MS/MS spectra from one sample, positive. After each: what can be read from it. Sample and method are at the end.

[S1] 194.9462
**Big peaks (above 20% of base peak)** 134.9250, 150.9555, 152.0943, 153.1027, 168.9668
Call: Likely inorganic or metal-containing ion. Retention time: 1013 s.

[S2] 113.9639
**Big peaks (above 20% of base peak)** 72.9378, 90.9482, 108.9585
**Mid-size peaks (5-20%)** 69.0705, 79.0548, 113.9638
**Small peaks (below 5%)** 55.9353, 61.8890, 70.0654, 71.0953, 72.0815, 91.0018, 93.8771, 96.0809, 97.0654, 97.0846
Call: Probably not a sample metabolite as such: iron adduct ion, FeC2H4NO+. Retention time: 954 s.

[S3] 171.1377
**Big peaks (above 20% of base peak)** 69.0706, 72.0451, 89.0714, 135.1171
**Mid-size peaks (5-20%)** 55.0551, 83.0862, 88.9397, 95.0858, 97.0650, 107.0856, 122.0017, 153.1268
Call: Likely formula C10H18O2 ([M+H]+, ion C10H19O2+). Retention time: 984 s.

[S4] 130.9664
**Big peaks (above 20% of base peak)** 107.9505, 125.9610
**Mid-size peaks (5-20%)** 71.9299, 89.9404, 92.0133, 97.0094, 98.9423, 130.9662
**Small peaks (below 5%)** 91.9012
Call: Likely inorganic or metal-containing ion. Retention time: 989 s.

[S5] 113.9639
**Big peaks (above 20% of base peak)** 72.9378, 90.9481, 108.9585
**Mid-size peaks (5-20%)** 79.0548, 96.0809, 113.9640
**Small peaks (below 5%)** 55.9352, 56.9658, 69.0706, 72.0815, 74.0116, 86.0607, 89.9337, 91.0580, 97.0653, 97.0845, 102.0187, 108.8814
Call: Probably not a sample metabolite as such: iron adduct ion, FeC2H4NO+. Retention time: 999 s.

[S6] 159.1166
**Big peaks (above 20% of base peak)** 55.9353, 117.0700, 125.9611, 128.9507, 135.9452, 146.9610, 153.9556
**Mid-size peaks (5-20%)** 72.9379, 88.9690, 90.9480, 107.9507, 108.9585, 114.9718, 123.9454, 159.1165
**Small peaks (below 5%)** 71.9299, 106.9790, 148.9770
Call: Likely inorganic or metal-containing ion. Retention time: 953 s.

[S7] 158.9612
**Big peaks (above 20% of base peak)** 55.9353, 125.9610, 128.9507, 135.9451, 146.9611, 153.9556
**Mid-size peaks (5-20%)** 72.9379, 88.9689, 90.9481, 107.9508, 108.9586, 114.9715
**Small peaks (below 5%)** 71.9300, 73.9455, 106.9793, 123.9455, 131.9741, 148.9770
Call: Likely inorganic or metal-containing ion. Retention time: 978 s.

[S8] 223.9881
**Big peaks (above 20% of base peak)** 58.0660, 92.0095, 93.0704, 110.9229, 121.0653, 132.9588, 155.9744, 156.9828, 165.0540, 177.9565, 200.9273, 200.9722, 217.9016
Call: Likely inorganic or metal-containing ion. A better scan would help confirm this. Retention time: 964 s.

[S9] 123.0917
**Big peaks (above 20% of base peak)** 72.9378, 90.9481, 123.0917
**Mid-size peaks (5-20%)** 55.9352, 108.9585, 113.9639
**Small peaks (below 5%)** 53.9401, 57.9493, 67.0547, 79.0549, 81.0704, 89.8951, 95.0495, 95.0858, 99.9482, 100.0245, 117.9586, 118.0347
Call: Best ion formula, uncertain: C7H11N2+. This spectrum alone may not be enough to confirm it. Retention time: 946 s.

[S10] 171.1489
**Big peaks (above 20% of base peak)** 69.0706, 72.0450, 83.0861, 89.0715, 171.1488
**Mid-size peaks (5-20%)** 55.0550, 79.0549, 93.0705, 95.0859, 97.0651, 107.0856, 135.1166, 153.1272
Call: Tentatively 3-Cyclohexyl-1,1-dimethylurea, CN(C)C(=O)NC1CCCCC1 (C9H18N2O, [M+H]+). Retention time: 947 s.
Annotated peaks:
m/z 55.0550 C4H7+
m/z 69.0706 C5H9+
m/z 72.0450 C3H6NO+
m/z 79.0549 C6H7+
m/z 83.0861 C6H11+
m/z 89.0715 C3H9N2O+
m/z 93.0705 C7H9+
m/z 95.0859 C7H11+
m/z 97.0651 C6H9O+
m/z 107.0856 C8H11+
m/z 171.1488 precursor
Structure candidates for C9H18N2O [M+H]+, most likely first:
3-Cyclohexyl-1,1-dimethylurea, CN(C)C(=O)NC1CCCCC1 (59%)
not listed (41%)

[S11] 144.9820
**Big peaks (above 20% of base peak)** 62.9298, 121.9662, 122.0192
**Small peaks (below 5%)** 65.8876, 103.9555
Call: Likely inorganic or metal-containing ion. Retention time: 992 s.

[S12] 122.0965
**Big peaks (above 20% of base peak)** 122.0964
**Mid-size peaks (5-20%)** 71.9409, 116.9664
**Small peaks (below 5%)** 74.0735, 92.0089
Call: Best ion formula, uncertain: C8H12N+. A better scan would help confirm this. Retention time: 974 s.

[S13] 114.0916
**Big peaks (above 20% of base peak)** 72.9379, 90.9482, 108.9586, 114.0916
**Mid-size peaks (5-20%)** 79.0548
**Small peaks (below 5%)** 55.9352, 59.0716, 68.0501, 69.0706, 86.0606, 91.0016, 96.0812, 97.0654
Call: Best ion formula, uncertain: C6H12NO+. Much of the strong signal is not assigned to this ion. Retention time: 1011 s.

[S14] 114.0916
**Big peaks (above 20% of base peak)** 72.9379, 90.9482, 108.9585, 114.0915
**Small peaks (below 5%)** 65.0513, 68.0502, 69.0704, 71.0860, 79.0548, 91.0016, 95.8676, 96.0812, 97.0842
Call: Best ion formula, uncertain: C6H12NO+. Much of the strong signal is not assigned to this ion. Retention time: 954 s.

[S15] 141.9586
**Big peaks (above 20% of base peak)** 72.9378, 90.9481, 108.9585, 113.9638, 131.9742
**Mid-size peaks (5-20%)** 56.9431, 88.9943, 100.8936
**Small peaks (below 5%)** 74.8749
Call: Likely inorganic or metal-containing ion. Retention time: 975 s.

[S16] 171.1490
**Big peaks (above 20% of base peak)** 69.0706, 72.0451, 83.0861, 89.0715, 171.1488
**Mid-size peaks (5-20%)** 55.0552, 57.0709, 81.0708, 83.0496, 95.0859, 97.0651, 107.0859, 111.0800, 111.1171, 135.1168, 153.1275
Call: Tentatively 3-Cyclohexyl-1,1-dimethylurea, CN(C)C(=O)NC1CCCCC1 (C9H18N2O, [M+H]+). Retention time: 992 s.
Annotated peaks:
m/z 55.0552 C4H7+
m/z 57.0709 C4H9+
m/z 69.0706 C5H9+
m/z 72.0451 C3H6NO+
m/z 81.0708 C6H9+
m/z 83.0496 C5H7O+
m/z 83.0861 C6H11+
m/z 89.0715 C3H9N2O+
m/z 95.0859 C7H11+
m/z 97.0651 C6H9O+
m/z 107.0859 C8H11+
m/z 111.0800 C7H11O+
m/z 111.1171 C8H15+
m/z 171.1488 precursor
Structure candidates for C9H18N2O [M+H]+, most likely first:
3-Cyclohexyl-1,1-dimethylurea, CN(C)C(=O)NC1CCCCC1 (59%)
not listed (41%)

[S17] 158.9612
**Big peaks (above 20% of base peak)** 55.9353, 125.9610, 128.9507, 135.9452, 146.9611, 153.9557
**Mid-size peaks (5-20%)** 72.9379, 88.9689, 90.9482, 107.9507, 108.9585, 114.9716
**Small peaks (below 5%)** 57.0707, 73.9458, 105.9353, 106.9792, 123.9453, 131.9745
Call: Likely inorganic or metal-containing ion. Retention time: 1012 s.

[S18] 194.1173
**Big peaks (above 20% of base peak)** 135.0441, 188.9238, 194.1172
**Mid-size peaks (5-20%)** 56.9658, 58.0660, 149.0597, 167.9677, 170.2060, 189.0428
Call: The ion is C11H16NO2+. Retention time: 947 s.

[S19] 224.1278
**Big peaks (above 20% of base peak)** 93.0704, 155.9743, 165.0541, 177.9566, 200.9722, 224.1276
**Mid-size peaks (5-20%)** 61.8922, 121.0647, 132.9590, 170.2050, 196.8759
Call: Best ion formula, uncertain: C12H18NO3+. This spectrum alone may not be enough to confirm it. Retention time: 963 s.

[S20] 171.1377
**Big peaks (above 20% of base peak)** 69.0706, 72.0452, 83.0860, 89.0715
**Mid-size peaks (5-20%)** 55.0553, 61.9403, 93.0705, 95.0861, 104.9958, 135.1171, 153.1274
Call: Likely formula C10H18O2 ([M+H]+, ion C10H19O2+). Retention time: 1007 s.

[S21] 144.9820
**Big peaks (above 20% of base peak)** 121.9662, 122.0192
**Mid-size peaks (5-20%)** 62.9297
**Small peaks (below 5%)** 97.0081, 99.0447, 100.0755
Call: Likely inorganic or metal-containing ion. Retention time: 951 s.

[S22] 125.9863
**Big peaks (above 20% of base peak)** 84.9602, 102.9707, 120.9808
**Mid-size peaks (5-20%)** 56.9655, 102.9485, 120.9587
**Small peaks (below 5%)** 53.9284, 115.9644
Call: Likely inorganic or metal-containing ion. Retention time: 949 s.

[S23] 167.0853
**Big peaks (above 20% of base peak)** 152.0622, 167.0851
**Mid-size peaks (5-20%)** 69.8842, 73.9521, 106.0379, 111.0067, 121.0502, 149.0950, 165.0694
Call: The ion is C13H11+. A better scan would help confirm this. Retention time: 976 s.

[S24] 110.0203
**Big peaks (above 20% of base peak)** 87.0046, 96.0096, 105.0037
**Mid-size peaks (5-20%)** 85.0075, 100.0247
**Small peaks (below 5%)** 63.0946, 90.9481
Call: Probably not a sample metabolite as such: magnesium adduct ion, MgC2H4N3O+. Retention time: 965 s.

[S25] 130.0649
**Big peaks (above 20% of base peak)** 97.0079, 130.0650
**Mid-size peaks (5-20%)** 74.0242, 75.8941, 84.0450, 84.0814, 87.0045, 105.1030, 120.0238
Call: The ion is C9H8N+. A better scan would help confirm this. Much of the strong signal is not assigned to this ion. Retention time: 951 s.

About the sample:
Acquired on: Q Exactive
Study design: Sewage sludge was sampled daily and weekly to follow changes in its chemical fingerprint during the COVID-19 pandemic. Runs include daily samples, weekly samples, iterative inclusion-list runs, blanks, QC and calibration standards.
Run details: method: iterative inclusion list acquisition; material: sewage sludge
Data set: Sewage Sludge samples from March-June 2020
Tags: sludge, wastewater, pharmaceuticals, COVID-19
